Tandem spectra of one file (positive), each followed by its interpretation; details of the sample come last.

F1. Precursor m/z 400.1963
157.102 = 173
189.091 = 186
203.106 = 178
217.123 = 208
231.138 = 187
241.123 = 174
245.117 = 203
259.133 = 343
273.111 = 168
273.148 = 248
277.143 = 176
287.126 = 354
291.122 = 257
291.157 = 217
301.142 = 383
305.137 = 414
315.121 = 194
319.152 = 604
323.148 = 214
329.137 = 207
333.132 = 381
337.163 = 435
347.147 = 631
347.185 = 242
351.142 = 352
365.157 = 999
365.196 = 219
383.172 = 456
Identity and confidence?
Composition C19H30NO8+; not identified further. A better scan would help confirm this. Elutes at 6.1 min.

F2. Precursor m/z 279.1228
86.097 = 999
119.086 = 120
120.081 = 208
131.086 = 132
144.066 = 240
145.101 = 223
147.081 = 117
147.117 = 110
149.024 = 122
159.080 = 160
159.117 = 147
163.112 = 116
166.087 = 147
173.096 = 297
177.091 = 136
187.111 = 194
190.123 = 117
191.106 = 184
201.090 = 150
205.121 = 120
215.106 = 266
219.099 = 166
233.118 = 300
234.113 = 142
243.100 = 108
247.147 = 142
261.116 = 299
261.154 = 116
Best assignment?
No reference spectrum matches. No formula scored well. Neutral losses: CH2O2 to 233.118, CH2O2 + H2O to 215.106, C5H8O4 to 147.081. Low-mass fragments fit 163.112 C11H15O+, 159.117 C12H15+, 147.117 C11H15+, 145.101 C11H13+, 144.066 C6H10NO3+, 131.086 C10H11+, 120.081 C8H10N+, 119.086 C9H11+, 86.097 C5H12N+. Elutes at 4.4 min.

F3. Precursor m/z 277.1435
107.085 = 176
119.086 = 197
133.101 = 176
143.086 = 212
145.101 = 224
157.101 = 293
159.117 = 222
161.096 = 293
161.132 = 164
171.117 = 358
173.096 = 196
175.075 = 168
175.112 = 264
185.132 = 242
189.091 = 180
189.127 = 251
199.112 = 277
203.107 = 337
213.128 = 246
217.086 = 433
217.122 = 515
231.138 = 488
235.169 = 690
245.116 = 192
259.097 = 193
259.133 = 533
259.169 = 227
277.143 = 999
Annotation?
Composition C16H21O4+; not identified further. Elutes at 7.5 min.
Peak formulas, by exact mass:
  107.085 = C8H11+
  119.086 = C9H11+
  133.101 = C10H13+
  143.086 = C11H11+
  145.101 = C11H13+
  157.101 = C12H13+
  159.117 = C12H15+
  161.096 = C11H13O+
  161.132 = C12H17+
  171.117 = C13H15+
  173.096 = C12H13O+
  175.075 = C11H11O2+
  175.112 = C12H15O+
  185.132 = C14H17+
  189.091 = C12H13O2+
  189.127 = C13H17O+
  199.112 = C14H15O+
  203.107 = C13H15O2+
  213.128 = C15H17O+
  217.086 = C13H13O3+
  217.122 = C14H17O2+
  231.138 = C15H19O2+
  259.133 = C16H19O3+
  277.143 = C16H21O4+ precursor

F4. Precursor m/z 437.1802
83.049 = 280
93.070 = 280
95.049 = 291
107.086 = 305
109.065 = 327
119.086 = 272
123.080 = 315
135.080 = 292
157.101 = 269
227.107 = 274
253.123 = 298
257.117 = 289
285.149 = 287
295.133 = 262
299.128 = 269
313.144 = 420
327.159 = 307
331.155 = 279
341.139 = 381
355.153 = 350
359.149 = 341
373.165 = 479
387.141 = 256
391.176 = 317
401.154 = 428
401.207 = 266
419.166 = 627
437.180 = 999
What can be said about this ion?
Likely formula C22H28O9 ([M+H]+, ion C22H29O9+). Elutes at 6.1 min.
Peak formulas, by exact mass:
  83.049 = C5H7O+
  93.070 = C7H9+
  95.049 = C6H7O+
  107.086 = C8H11+
  109.065 = C7H9O+
  119.086 = C9H11+
  123.080 = C8H11O+
  135.080 = C9H11O+
  157.101 = C12H13+
  227.107 = C15H15O2+
  253.123 = C17H17O2+
  257.117 = C16H17O3+
  285.149 = C18H21O3+
  295.133 = C19H19O3+
  299.128 = C18H19O4+
  313.144 = C19H21O4+
  327.159 = C20H23O4+
  331.155 = C19H23O5+
  341.139 = C20H21O5+
  359.149 = C20H23O6+
  373.165 = C21H25O6+
  391.176 = C21H27O7+
  437.180 = C22H29O9+ precursor
Candidates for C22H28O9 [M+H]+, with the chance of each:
  20% holocanthone, CC(=O)OC1C(=O)OC2CC3C(C)=CC(=O)C(O)C3(C)C3C4(O)OCC23C1C(C)C4O
  80% none of these

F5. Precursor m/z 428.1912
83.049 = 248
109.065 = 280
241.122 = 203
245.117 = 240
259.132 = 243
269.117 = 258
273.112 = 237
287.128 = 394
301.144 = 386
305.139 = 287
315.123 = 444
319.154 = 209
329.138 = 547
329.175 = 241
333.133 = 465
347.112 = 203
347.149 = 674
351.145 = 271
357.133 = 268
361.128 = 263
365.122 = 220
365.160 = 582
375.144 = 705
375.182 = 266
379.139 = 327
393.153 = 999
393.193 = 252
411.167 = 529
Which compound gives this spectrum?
Likely formula C20H26O9 ([M+NH4]+, ion C20H30NO9+). Elutes at 5.4 min.
Peak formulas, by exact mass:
  83.049 = C5H7O+
  109.065 = C7H9O+
  245.117 = C15H17O3+
  259.132 = C16H19O3+
  269.117 = C17H17O3+
  287.128 = C17H19O4+
  301.144 = C18H21O4+
  305.139 = C17H21O5+
  315.123 = C18H19O5+
  319.154 = C18H23O5+
  329.138 = C19H21O5+
  333.133 = C18H21O6+
  347.112 = C18H19O7+
  347.149 = C19H23O6+
  351.145 = C18H23O7+
  357.133 = C20H21O6+
  361.128 = C19H21O7+
  365.160 = C19H25O7+
  375.144 = C20H23O7+
  379.139 = C19H23O8+

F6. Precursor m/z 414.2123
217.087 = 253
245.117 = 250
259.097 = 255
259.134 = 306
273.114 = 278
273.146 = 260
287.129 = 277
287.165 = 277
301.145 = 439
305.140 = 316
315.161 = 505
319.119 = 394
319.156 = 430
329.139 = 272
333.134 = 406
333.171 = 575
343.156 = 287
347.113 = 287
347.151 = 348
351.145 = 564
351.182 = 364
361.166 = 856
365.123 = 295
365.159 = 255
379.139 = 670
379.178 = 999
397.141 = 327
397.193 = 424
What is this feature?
Composition C20H32NO8+; not identified further. A better scan would help confirm this. Elutes at 6.0 min.

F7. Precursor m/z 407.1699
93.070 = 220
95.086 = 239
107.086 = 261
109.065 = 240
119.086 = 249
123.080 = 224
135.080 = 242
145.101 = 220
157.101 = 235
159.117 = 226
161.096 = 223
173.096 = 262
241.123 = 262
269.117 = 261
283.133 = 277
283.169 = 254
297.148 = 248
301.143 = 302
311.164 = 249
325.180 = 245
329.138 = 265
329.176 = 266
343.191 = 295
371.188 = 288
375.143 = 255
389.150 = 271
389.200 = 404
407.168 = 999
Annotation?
Ion formula probably C21H27O8+. Elutes at 7.1 min.
Peak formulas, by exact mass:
  93.070 = C7H9+
  95.086 = C7H11+
  107.086 = C8H11+
  109.065 = C7H9O+
  119.086 = C9H11+
  123.080 = C8H11O+
  135.080 = C9H11O+
  145.101 = C11H13+
  157.101 = C12H13+
  159.117 = C12H15+
  161.096 = C11H13O+
  173.096 = C12H13O+
  241.123 = C16H17O2+
  269.117 = C17H17O3+
  283.133 = C18H19O3+
  283.169 = C19H23O2+
  297.148 = C19H21O3+
  301.143 = C18H21O4+
  311.164 = C20H23O3+
  329.138 = C19H21O5+
  375.143 = C20H23O7+
  407.168 = C21H27O8+ precursor

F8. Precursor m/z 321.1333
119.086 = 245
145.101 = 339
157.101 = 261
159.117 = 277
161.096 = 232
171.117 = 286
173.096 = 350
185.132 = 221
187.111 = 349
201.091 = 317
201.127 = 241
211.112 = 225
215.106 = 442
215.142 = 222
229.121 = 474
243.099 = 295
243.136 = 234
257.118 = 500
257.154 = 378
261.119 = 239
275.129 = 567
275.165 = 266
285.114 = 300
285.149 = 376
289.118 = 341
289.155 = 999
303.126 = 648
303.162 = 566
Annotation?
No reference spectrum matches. No formula scored well. Neutral losses: CH2O2 to 275.129, CH2O2 + H2O to 257.118, C6H8O6 to 145.101. Low-mass fragments fit 171.117 C13H15+, 159.117 C12H15+, 157.101 C12H13+, 145.101 C11H13+, 119.086 C9H11+. Elutes at 4.8 min.

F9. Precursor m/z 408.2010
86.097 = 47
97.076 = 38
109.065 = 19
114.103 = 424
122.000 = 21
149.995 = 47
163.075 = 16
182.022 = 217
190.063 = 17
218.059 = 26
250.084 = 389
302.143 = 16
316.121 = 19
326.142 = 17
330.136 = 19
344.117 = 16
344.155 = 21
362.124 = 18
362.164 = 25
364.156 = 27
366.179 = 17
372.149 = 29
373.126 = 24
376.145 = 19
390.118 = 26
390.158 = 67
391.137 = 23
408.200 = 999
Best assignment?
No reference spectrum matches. No formula scored well. Low-mass fragments fit 114.103 C5H12N3+, 97.076 C5H9N2+, 86.097 C5H12N+. Elutes at 4.3 min.

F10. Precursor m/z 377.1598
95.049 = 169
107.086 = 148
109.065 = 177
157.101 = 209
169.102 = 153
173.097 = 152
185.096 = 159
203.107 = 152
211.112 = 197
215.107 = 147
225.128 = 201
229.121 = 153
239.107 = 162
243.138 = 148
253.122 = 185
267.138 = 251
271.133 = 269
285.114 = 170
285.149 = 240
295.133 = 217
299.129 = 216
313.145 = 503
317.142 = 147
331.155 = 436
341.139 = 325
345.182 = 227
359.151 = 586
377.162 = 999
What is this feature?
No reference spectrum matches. Formula candidates: C21H21N4O3+, score 0.15. Neutral losses: 2 H2O to 341.139, CH2O2 to 331.155, CH2O2 + H2O to 313.145, C6H10O5 to 215.107. Low-mass fragments fit 169.102 C13H13+, 157.101 C12H13+, 109.065 C7H9O+, 107.086 C8H11+, 95.049 C6H7O+. Elutes at 5.2 min.

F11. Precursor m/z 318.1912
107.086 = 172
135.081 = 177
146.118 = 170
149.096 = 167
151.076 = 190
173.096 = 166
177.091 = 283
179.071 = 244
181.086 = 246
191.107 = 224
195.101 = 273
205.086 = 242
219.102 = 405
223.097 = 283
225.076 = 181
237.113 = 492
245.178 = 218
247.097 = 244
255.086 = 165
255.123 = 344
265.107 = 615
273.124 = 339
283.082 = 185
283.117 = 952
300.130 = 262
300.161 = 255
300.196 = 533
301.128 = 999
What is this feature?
Probably not a sample metabolite as such: calcium adduct ion, CaC10H31N4O3Na+. Elutes at 3.9 min.

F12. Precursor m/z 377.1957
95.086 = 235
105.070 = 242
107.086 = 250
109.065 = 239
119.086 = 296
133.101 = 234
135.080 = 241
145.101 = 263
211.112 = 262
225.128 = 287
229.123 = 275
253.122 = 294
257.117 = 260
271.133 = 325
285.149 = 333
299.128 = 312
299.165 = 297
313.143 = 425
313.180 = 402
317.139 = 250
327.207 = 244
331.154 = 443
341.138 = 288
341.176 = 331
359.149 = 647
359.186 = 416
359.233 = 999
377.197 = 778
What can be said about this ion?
Likely formula C21H28O6 ([M+H]+, ion C21H29O6+). Elutes at 6.7 min.
Peak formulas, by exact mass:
  95.086 = C7H11+
  105.070 = C8H9+
  107.086 = C8H11+
  109.065 = C7H9O+
  119.086 = C9H11+
  133.101 = C10H13+
  135.080 = C9H11O+
  145.101 = C11H13+
  211.112 = C15H15O+
  225.128 = C16H17O+
  229.123 = C15H17O2+
  257.117 = C16H17O3+
  271.133 = C17H19O3+
  285.149 = C18H21O3+
  299.128 = C18H19O4+
  299.165 = C19H23O3+
  313.143 = C19H21O4+
  313.180 = C20H25O3+
  317.139 = C18H21O5+
  331.154 = C19H23O5+
  341.176 = C21H25O4+
  359.186 = C21H27O5+
  377.197 = C21H29O6+ precursor

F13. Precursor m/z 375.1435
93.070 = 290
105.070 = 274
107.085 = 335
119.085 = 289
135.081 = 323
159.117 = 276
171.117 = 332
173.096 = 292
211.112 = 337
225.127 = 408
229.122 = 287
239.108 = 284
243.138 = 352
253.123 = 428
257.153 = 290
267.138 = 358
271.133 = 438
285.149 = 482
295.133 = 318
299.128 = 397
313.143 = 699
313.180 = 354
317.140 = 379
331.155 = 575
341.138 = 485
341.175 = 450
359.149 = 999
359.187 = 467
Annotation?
Ion formula probably C20H23O7+. Elutes at 6.1 min.
Peak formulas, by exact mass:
  93.070 = C7H9+
  105.070 = C8H9+
  107.085 = C8H11+
  119.085 = C9H11+
  135.081 = C9H11O+
  159.117 = C12H15+
  171.117 = C13H15+
  173.096 = C12H13O+
  211.112 = C15H15O+
  225.127 = C16H17O+
  229.122 = C15H17O2+
  243.138 = C16H19O2+
  253.123 = C17H17O2+
  257.153 = C17H21O2+
  267.138 = C18H19O2+
  271.133 = C17H19O3+
  285.149 = C18H21O3+
  295.133 = C19H19O3+
  299.128 = C18H19O4+
  313.143 = C19H21O4+
  331.155 = C19H23O5+

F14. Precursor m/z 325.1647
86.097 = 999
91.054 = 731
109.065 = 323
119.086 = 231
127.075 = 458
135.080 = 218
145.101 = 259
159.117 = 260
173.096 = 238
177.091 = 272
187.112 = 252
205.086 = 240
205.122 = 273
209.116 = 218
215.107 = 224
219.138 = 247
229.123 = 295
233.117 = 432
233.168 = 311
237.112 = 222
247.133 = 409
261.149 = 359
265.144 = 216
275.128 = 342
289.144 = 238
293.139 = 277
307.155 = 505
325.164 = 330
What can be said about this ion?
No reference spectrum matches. No formula scored well. Neutral losses: H2O to 307.155, CH4O to 293.139, CH2O2 + H2O to 261.149, C6H12O6 to 145.101. Low-mass fragments fit 159.117 C12H15+, 145.101 C11H13+, 135.080 C9H11O+, 127.075 C7H11O2+, 119.086 C9H11+, 109.065 C7H9O+, 91.054 C7H7+, 86.097 C5H12N+. Elutes at 6.9 min.

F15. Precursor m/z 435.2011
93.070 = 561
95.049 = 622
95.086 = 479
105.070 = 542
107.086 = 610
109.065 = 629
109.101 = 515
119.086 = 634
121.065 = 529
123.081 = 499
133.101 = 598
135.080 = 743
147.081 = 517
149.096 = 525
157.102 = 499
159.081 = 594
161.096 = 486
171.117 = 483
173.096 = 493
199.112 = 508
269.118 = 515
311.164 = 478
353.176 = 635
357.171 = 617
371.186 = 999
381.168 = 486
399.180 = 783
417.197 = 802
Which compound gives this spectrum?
Likely formula C23H30O8 ([M+H]+, ion C23H31O8+). Elutes at 6.5 min.
Peak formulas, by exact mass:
  93.070 = C7H9+
  95.049 = C6H7O+
  95.086 = C7H11+
  105.070 = C8H9+
  107.086 = C8H11+
  109.065 = C7H9O+
  109.101 = C8H13+
  119.086 = C9H11+
  121.065 = C8H9O+
  123.081 = C8H11O+
  133.101 = C10H13+
  135.080 = C9H11O+
  147.081 = C10H11O+
  149.096 = C10H13O+
  157.102 = C12H13+
  159.081 = C11H11O+
  161.096 = C11H13O+
  171.117 = C13H15+
  173.096 = C12H13O+
  199.112 = C14H15O+
  269.118 = C17H17O3+
  311.164 = C20H23O3+
  353.176 = C22H25O4+
  357.171 = C21H25O5+
  371.186 = C22H27O5+
  399.180 = C23H27O6+

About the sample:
Source given for the study: environmental samples
Mass spectrometer: Q Exactive
Material: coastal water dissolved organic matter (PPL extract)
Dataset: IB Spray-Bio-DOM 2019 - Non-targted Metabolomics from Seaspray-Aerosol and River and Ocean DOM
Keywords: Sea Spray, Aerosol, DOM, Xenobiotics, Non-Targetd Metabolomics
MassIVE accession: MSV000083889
